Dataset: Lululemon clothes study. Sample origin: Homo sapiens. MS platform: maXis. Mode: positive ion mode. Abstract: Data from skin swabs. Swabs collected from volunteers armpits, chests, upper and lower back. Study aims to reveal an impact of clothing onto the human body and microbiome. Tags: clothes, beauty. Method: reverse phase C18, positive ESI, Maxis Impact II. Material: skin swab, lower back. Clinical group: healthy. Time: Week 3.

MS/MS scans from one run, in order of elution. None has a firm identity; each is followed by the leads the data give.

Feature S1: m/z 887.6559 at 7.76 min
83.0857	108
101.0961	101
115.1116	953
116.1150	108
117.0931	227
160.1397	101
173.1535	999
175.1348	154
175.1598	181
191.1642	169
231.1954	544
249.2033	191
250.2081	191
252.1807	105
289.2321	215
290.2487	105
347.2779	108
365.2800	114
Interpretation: By mass alone: 83.0857 C6H11+. No confident formula. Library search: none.

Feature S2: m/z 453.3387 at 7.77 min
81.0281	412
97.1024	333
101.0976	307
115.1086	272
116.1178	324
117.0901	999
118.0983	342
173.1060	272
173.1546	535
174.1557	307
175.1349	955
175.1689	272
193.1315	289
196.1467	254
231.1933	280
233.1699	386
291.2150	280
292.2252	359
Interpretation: By mass alone: 118.0983 C4H12N3O+, 116.1178 C5H14N3+, 97.1024 C7H13+. No confident formula. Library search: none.

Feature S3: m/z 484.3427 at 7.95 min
81.0371	309
97.1036	167
115.0769	152	C6H11O2+
115.1110	446	C7H15O+
117.0907	669	C6H13O2+
173.1517	999	C10H21O2+
175.1332	705	C9H19O3+
189.1456	157
214.1553	213
231.1982	309
233.1738	254	C12H25O4+
249.2106	152
290.7361	157
313.1914	208
349.2589	208	C18H37O6+
405.3350	177
429.2831	259
442.7441	157
Interpretation: Best ion formula, uncertain: C23H50NO9+. This scan alone may not settle the call. (p = 0.72)

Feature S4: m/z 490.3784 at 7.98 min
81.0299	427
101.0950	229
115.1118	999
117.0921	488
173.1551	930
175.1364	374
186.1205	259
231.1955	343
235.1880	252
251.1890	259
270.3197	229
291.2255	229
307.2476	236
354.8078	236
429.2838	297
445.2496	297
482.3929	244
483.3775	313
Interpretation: No confident formula. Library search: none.

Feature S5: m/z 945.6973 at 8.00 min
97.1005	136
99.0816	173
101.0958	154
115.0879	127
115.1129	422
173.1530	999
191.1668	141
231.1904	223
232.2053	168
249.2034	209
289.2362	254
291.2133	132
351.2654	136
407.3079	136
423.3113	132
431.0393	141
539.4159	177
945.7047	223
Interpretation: By mass alone: 115.0879 C5H11N2O+, 97.1005 C7H13+. No confident formula. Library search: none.

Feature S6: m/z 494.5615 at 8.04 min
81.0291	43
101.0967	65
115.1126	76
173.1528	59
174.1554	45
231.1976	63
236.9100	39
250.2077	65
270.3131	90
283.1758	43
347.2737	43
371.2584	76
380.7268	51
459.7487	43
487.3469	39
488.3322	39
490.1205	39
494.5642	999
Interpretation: Best ion formula, uncertain: C34H72N+. This scan alone may not settle the call.

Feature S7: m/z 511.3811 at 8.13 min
81.0305	195
101.0969	192	C6H13O+
115.1113	489	C7H15O+
117.0906	999	C6H13O2+
117.1176	148
173.1532	668	C10H21O2+
174.1580	173
175.1341	523	C9H19O3+
231.1976	421	C13H27O3+
233.1764	331	C12H25O4+
234.1763	192
249.2102	158
289.2351	161	C16H33O4+
291.2144	223
349.2563	155	C25H33O+
371.2351	145
465.3435	142
509.5768	158
Interpretation: Best ion formula, uncertain: C33H51O4+. This scan alone may not settle the call. (p = 0.56)

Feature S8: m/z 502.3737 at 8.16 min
101.0949	210	C6H13O+
115.0756	294	C6H11O2+
115.0943	121
115.1114	352	C7H15O+
117.0914	999	C6H13O2+
135.1025	105	C6H15O3+
162.9086	121
173.1479	315
174.1584	163
175.1316	526	C9H19O3+
175.1611	137
176.1374	116
233.1719	279
251.1825	126
284.7468	137
291.2197	242	C15H31O5+
350.2421	100
401.1897	105
Interpretation: Best ion formula, uncertain: C27H52NO7+. (p = 0.57)

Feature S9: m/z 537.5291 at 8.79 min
99.0865	119
158.9527	88
193.1159	100
214.9824	96
267.2639	131
268.2383	88
281.2967	150	C18H37N2+
282.2786	999	C18H36NO+
283.2135	96
283.2753	330	C17H35N2O+
295.2394	96
299.3039	273	C18H39N2O+
300.1254	81
300.3122	111
310.3108	219	C20H40NO+
460.8653	104
478.3166	88
537.5342	400	C34H69N2O2+ (precursor)
Interpretation: Best ion formula, uncertain: C34H69N2O2+. This scan alone may not settle the call. (p = 0.72).
Chance of each structure for C34H68N2O2 [M+H]+: N-[2-(hexadecanoylamino)ethyl]hexadecanamide, CCCCCCCCCCCCCCCC(=O)NCCNC(=O)CCCCCCCCCCCCCCC 0.24; none of these 0.76

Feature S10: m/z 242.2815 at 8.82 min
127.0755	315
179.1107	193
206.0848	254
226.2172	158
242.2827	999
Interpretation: Best ion formula, uncertain: C16H36N+. This scan alone may not settle the call.

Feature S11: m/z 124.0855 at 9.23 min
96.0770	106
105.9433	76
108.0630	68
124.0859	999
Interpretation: Ion formula C6H10N3+; adduct and structure open. This scan alone may not settle the call.

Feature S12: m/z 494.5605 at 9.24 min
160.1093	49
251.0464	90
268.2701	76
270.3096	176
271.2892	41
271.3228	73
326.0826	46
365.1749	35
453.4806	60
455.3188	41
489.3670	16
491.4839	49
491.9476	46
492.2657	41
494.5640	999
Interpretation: Best ion formula, uncertain: C34H72N+. This scan alone may not settle the call.

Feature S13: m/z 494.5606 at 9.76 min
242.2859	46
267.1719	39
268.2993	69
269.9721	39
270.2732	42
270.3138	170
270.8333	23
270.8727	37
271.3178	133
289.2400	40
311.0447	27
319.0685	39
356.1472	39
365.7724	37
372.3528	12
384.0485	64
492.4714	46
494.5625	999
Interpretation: Best ion formula, uncertain: C34H72N+. This scan alone may not settle the call.

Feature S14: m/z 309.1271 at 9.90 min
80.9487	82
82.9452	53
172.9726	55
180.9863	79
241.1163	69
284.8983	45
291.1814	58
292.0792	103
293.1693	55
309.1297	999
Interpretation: Best ion formula, uncertain: C14H22NaO6+. This ion alone may not settle the call.

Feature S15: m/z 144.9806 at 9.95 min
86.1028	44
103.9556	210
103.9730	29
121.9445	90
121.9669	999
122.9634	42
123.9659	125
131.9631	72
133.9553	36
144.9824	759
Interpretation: Likely inorganic or metal-containing ion. (p = 0.80)

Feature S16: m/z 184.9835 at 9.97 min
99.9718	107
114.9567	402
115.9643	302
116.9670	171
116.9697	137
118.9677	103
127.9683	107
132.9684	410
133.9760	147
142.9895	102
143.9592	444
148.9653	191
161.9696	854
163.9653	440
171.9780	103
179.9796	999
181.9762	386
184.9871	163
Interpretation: Likely inorganic or metal-containing ion. (p = 0.80)

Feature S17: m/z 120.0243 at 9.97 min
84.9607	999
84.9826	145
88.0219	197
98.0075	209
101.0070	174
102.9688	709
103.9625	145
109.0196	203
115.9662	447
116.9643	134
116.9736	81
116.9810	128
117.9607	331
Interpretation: Likely inorganic or metal-containing ion. (p = 0.80)

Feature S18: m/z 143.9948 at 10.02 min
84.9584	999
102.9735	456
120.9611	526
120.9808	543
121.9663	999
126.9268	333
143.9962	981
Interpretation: Likely inorganic or metal-containing ion. This scan alone may not settle the call. (p = 0.73)
